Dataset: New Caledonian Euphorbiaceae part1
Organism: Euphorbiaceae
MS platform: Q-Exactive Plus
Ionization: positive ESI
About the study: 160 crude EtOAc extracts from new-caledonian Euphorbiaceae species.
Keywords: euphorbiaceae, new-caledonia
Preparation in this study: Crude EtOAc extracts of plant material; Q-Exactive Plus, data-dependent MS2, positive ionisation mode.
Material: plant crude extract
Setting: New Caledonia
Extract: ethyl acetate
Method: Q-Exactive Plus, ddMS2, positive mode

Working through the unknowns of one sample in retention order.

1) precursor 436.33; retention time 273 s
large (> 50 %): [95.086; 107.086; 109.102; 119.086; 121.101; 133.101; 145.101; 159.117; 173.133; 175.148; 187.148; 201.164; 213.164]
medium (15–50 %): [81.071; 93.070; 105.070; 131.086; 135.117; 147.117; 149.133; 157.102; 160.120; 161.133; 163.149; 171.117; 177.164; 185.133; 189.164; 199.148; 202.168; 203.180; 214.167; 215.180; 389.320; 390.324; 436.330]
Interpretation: Best ion formula, uncertain: C30H43O2+. The selected precursor is its M+1 isotope peak. Estimated probability 0.73.

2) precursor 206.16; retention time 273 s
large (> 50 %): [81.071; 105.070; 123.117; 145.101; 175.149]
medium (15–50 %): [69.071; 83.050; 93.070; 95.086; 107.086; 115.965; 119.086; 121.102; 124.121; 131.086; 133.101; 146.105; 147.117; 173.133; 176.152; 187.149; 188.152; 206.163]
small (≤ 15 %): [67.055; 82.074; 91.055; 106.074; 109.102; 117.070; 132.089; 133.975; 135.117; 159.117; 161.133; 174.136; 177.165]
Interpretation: No confident match or formula.

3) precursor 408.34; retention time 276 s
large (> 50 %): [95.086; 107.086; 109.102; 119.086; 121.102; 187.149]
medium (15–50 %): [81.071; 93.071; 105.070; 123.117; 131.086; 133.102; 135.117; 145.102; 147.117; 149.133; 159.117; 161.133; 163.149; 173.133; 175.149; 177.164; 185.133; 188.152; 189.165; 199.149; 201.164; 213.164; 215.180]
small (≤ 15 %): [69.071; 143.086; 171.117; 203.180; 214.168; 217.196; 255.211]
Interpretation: Low-mass fragments fit 173.133 C13H17+, 171.117 C13H15+, 163.149 C12H19+, 149.133 C11H17+, 143.086 C11H11+, 131.086 C10H11+, 119.086 C9H11+, 109.102 C8H13+, 107.086 C8H11+, 105.070 C8H9+, 95.086 C7H11+, 93.071 C7H9+, 81.071 C6H9+, 69.071 C5H9+.

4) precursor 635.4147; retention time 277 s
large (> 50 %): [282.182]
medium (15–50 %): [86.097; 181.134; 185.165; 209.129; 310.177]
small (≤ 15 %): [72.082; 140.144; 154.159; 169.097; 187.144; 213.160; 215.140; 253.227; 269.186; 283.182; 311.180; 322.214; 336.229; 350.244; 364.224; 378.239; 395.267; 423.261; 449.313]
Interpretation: Low-mass fragments fit 140.144 C9H18N+, 86.097 C5H12N+, 72.082 C4H10N+. Possible markers: 86.097 (leucine or isoleucine immonium).

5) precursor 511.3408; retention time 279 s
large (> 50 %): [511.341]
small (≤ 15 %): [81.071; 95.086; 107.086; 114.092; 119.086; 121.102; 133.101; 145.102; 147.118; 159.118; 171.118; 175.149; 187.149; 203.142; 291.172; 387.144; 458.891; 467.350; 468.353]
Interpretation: Low-mass fragments fit 119.086 C9H11+, 114.092 C6H12NO+, 107.086 C8H11+, 95.086 C7H11+, 81.071 C6H9+.

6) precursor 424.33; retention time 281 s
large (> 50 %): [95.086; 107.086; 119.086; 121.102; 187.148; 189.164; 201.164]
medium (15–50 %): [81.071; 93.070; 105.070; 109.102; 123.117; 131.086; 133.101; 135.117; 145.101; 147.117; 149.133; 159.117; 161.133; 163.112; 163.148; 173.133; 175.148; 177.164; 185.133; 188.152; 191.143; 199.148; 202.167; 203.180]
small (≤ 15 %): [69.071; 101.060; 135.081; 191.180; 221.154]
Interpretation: Best ion formula, uncertain: C29H43O2+. The selected precursor is its M+1 isotope peak. Estimated probability 0.83.

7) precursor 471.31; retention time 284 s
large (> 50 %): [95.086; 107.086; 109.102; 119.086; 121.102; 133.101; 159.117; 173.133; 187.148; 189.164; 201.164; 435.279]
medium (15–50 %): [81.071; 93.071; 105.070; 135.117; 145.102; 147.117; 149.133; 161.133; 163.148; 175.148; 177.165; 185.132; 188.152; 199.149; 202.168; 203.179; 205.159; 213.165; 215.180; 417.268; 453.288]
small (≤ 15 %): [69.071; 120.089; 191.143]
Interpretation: Low-mass fragments fit 173.133 C13H17+, 163.148 C12H19+, 149.133 C11H17+, 119.086 C9H11+, 109.102 C8H13+, 107.086 C8H11+, 105.070 C8H9+, 95.086 C7H11+, 93.071 C7H9+, 81.071 C6H9+, 69.071 C5H9+.

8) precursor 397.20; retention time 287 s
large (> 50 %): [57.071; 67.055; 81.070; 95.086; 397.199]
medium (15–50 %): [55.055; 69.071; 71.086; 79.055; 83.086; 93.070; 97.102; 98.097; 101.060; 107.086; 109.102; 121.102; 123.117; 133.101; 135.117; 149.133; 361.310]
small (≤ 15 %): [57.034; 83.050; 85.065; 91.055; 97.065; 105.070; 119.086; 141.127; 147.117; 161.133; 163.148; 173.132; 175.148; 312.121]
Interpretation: Low-mass fragments fit 173.132 C13H17+, 163.148 C12H19+, 149.133 C11H17+, 119.086 C9H11+, 109.102 C8H13+, 107.086 C8H11+, 105.070 C8H9+, 101.060 C5H9O2+, 98.097 C6H12N+, 97.102 C7H13+, 97.065 C6H9O+, 95.086 C7H11+, 93.070 C7H9+, 91.055 C7H7+, 85.065 C5H9O+, 83.086 C6H11+, 83.050 C5H7O+, 81.070 C6H9+, 79.055 C6H7+, 71.086 C5H11+, 69.071 C5H9+, 67.055 C5H7+, 57.071 C4H9+, 57.034 C3H5O+, 55.055 C4H7+.

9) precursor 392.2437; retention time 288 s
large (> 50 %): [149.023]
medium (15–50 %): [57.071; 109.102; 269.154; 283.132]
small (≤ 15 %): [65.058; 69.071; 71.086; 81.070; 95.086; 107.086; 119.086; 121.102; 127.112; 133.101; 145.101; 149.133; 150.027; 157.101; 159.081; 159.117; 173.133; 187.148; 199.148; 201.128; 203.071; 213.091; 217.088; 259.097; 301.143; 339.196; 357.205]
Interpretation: Low-mass fragments fit 173.133 C13H17+, 157.101 C12H13+, 119.086 C9H11+, 109.102 C8H13+, 107.086 C8H11+, 95.086 C7H11+, 81.070 C6H9+, 71.086 C5H11+, 69.071 C5H9+, 57.071 C4H9+.

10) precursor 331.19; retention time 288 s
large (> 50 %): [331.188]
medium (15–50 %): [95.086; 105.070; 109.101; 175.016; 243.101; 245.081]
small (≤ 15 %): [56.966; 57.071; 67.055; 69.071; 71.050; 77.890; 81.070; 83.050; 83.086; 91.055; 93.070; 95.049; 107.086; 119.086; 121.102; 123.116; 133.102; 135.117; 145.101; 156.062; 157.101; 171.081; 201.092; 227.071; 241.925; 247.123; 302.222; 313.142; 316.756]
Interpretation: Low-mass fragments fit 119.086 C9H11+, 109.101 C8H13+, 107.086 C8H11+, 105.070 C8H9+, 95.086 C7H11+, 95.049 C6H7O+, 93.070 C7H9+, 91.055 C7H7+, 83.086 C6H11+, 83.050 C5H7O+, 81.070 C6H9+, 71.050 C4H7O+, 69.071 C5H9+, 67.055 C5H7+, 57.071 C4H9+.

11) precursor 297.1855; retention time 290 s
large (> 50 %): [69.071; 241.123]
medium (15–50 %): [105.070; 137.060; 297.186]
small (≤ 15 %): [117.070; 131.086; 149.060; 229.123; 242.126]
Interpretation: Low-mass fragments fit 131.086 C10H11+, 117.070 C9H9+, 105.070 C8H9+, 69.071 C5H9+.

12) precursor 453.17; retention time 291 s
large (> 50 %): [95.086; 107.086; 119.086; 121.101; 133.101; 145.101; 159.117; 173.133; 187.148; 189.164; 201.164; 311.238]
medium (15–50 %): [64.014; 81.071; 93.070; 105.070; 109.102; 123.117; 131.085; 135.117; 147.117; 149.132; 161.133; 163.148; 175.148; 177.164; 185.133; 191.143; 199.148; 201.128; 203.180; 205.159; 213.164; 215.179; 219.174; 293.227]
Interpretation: Low-mass fragments fit 173.133 C13H17+, 163.148 C12H19+, 149.132 C11H17+, 131.085 C10H11+, 119.086 C9H11+, 109.102 C8H13+, 107.086 C8H11+, 105.070 C8H9+, 95.086 C7H11+, 93.070 C7H9+, 81.071 C6H9+.

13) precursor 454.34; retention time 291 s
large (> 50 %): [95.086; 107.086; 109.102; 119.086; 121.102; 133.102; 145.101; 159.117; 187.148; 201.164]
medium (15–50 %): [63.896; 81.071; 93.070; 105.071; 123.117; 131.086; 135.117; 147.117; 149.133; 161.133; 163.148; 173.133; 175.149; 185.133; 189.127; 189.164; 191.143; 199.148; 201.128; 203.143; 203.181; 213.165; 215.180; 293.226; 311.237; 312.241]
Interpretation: Likely formula C30H46O4 ([M+H-H2O]+, ion C30H45O3+). The selected precursor is its M+1 isotope peak. Estimated probability 0.72.

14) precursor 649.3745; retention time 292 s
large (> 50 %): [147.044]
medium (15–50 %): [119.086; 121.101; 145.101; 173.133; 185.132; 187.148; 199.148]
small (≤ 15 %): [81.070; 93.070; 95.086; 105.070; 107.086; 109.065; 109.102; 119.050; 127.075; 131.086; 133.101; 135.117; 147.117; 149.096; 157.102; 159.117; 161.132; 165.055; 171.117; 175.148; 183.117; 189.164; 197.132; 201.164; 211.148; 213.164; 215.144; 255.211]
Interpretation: Low-mass fragments fit 173.133 C13H17+, 171.117 C13H15+, 157.102 C12H13+, 131.086 C10H11+, 119.086 C9H11+, 109.102 C8H13+, 109.065 C7H9O+, 107.086 C8H11+, 105.070 C8H9+, 95.086 C7H11+, 93.070 C7H9+, 81.070 C6H9+.

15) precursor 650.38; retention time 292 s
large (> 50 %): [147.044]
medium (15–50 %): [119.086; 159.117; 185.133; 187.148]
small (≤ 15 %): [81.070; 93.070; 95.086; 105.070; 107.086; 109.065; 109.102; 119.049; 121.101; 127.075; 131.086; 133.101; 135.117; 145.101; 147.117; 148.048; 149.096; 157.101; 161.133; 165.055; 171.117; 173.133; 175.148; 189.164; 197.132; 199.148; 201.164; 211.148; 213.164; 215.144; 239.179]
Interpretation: Low-mass fragments fit 173.133 C13H17+, 171.117 C13H15+, 157.101 C12H13+, 131.086 C10H11+, 119.086 C9H11+, 109.102 C8H13+, 109.065 C7H9O+, 107.086 C8H11+, 105.070 C8H9+, 95.086 C7H11+, 93.070 C7H9+, 81.070 C6H9+.

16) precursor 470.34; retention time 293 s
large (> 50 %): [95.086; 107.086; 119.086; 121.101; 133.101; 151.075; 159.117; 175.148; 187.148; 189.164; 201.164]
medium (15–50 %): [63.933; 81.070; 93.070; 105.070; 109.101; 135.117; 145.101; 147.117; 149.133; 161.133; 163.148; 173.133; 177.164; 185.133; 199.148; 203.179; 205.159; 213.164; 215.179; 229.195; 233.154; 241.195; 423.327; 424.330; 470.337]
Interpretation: Low-mass fragments fit 173.133 C13H17+, 163.148 C12H19+, 149.133 C11H17+, 119.086 C9H11+, 109.101 C8H13+, 107.086 C8H11+, 105.070 C8H9+, 95.086 C7H11+, 93.070 C7H9+, 81.070 C6H9+.
